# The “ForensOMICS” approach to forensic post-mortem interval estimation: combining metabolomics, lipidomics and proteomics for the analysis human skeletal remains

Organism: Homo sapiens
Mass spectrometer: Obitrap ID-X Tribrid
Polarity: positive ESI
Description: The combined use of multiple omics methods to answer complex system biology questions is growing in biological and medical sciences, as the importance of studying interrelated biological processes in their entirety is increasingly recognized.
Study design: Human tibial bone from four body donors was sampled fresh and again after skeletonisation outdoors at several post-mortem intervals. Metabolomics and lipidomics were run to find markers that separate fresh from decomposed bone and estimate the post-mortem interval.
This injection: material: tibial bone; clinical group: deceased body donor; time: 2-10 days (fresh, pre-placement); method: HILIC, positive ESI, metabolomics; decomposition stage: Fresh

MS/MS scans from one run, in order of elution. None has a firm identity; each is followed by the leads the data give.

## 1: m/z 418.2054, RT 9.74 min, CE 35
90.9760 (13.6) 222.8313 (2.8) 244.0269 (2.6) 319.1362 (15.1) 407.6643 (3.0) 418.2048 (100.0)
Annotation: Ion formula C18H29N5NaO5+; adduct and structure open. This ion alone may not settle the call.

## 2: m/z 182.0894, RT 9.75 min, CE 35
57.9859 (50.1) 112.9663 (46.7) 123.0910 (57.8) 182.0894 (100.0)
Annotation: Best ion formula, uncertain: C6H13N3NaO2+. This ion alone may not settle the call.

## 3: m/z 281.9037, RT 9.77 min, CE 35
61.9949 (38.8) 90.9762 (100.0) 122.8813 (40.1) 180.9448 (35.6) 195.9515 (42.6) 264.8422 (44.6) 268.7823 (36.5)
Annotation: Reads as inorganic or metal-containing ion.

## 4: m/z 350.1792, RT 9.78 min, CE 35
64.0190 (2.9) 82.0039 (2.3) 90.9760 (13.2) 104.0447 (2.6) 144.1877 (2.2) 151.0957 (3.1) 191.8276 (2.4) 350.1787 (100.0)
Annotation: Best ion formula, uncertain: C14H25N5NaO4+. This ion alone may not settle the call.

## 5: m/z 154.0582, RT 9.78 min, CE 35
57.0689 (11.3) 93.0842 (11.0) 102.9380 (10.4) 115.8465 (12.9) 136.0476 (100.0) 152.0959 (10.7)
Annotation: [M+Na]+ of C4H9N3O2; best candidate, uncertain: Creatine, CN(CC(=O)O)C(=N)N. Likely class: Carboxylic acids and derivatives.
Annotated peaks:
- 136.0476 C4H7N3NaO+ loss of H2O
Candidates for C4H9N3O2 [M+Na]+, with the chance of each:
- Creatine, CN(CC(=O)O)C(=N)N (0.61)
- not listed (0.39)

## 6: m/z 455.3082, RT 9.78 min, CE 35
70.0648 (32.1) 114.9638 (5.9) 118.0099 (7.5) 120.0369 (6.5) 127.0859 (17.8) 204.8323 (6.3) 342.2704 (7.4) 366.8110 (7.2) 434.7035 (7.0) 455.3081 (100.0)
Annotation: No confident match or formula.

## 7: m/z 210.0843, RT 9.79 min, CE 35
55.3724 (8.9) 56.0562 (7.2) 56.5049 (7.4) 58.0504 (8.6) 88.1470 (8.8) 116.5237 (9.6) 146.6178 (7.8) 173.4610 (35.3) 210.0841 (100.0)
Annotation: Ion formula C7H13N3NaO3+; adduct and structure open. This ion alone may not settle the call.

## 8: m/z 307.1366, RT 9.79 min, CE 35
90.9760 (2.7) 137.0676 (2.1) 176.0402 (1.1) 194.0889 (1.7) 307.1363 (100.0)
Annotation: Best ion formula, uncertain: C12H20N4NaO4+. A better scan would help confirm this.

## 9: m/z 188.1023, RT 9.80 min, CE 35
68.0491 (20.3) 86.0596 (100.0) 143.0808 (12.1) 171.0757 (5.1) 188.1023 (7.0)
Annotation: Tentatively N-(2-amino-2-oxoethyl)-4-hydroxypyrrolidine-2-carboxamide, NC(=O)CNC(=O)C1CC(O)CN1 or a related isomer (C7H13N3O3, [M+H]+). Likely class: Carboxylic acids and derivatives.
Annotated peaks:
- 68.0491 C4H6N+ loss of C3H8N2O3
- 86.0596 C4H8NO+ loss of C3H6N2O2
- 143.0808 C6H11N2O2+ loss of CH3NO
- 171.0757 C7H11N2O3+ loss of NH3
- 188.1023 C7H14N3O3+ (precursor)
Candidates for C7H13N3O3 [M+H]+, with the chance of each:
- N-(2-amino-2-oxoethyl)-4-hydroxypyrrolidine-2-carboxamide, NC(=O)CNC(=O)C1CC(O)CN1 (0.67)
- not listed (0.33)

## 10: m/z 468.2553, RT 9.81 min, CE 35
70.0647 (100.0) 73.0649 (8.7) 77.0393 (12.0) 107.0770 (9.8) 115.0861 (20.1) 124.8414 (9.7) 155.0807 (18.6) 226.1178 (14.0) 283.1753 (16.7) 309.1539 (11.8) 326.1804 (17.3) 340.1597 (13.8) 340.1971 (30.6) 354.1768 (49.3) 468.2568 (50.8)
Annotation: Unknown.

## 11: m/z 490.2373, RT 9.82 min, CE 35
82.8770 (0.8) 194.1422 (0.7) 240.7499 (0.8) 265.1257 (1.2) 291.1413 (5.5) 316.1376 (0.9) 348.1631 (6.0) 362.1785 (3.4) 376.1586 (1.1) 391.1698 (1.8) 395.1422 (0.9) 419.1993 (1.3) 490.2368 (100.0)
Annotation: Best ion formula, uncertain: C20H33N7NaO6+. This ion alone may not settle the call.
Annotated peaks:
- 265.1257 C10H18N4NaO3+
- 291.1413 C12H20N4NaO3+ loss of C8H13N3O3
- 316.1376 C15H21N2NaO4+•
- 348.1631 C14H23N5NaO4+ loss of C6H10N2O2
- 362.1785 C15H25N5NaO4+ loss of C5H8N2O2
- 391.1698 C17H23N6O5+ loss of C3H10NNaO
- 419.1993 C17H28N6NaO5+ loss of C3H5NO
- 490.2368 C20H33N7NaO6+ (precursor)

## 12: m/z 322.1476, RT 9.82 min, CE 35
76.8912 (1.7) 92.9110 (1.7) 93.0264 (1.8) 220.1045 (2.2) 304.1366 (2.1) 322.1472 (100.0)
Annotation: Best ion formula, uncertain: C12H21N5NaO4+. A better scan would help confirm this.

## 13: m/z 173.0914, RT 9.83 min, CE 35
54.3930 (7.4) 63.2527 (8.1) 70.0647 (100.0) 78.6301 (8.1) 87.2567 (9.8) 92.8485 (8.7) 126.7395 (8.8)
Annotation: Ion C7H13N2O3+, likely [M+H]+ of C7H12N2O3; structure open. Likely class: Carboxylic acids and derivatives. A better scan would help confirm this. The spectrum may be mixed.
Annotated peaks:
- 70.0647 C4H8N+ loss of C3H5NO3
Candidates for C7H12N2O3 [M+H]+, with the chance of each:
- Glycyl-L-proline, NCC(=O)N1CCCC1C(=O)O (0.32)
- H-pro-gly-oh, O=C(O)CNC(=O)C1CCCN1 (0.04)
- not listed (0.64)

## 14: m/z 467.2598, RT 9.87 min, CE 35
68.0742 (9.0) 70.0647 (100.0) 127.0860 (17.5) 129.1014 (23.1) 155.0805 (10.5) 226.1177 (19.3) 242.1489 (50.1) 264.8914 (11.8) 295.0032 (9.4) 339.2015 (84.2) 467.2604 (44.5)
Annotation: No annotation.

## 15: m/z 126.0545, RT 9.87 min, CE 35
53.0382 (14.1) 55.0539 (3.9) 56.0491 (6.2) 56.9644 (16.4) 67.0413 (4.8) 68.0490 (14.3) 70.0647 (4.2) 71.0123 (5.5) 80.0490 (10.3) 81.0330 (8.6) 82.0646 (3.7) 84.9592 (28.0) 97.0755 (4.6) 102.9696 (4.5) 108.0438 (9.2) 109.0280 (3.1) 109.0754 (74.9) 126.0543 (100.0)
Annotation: Ion C6H8NO2+, likely [M+H]+ of C6H7NO2; structure open.

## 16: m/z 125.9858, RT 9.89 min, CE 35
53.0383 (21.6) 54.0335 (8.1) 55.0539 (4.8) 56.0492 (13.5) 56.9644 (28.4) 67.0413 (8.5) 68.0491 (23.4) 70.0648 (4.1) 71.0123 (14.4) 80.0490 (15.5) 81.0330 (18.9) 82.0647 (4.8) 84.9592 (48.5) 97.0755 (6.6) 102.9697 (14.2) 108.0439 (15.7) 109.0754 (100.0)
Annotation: Not annotated. The spectrum may be mixed.

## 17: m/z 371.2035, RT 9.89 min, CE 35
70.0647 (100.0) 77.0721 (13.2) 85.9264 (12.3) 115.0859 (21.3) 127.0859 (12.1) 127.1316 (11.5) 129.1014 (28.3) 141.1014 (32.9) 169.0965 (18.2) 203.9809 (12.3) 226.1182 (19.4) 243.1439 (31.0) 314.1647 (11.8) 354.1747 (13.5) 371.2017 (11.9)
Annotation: Best ion formula, uncertain: C15H27N6O5+.
Annotated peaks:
- 70.0647 C4H8N+
- 115.0859 C5H11N2O+
- 127.0859 C6H11N2O+
- 129.1014 C6H13N2O+
- 141.1014 C7H13N2O+
- 169.0965 C8H13N2O2+
- 226.1182 C10H16N3O3+ loss of C5H11N3O2
- 243.1439 C10H19N4O3+ loss of C5H8N2O2
- 354.1747 C15H24N5O5+ loss of NH3
- 371.2017 C15H27N6O5+ (precursor)

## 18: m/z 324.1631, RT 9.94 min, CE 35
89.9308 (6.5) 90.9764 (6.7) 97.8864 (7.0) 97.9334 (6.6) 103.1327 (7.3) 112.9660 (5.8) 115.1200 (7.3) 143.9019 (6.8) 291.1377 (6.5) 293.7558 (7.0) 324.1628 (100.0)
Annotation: Best ion formula, uncertain: C12H23N5NaO4+. This ion alone may not settle the call.

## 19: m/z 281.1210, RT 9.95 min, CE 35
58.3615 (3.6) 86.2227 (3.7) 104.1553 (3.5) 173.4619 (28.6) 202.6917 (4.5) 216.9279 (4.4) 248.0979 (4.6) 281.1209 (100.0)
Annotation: Ion formula C10H18N4NaO4+; adduct and structure open. This ion alone may not settle the call.
